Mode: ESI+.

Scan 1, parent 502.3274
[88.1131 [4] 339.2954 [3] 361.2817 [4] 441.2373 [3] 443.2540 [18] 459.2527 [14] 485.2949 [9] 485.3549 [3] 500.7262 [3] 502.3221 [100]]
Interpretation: Losses from the precursor: NH3 to 485.2949. Composition C24H50NNaO6P+; not identified further. This scan alone may not settle the call. Eluted at 119 s.

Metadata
Sample origin: Mus musculus
Time: 24 weeks of age
Material: plasma
Treatment: high-fat diet, diet reversed to control
Strain: C57BL/6
Project: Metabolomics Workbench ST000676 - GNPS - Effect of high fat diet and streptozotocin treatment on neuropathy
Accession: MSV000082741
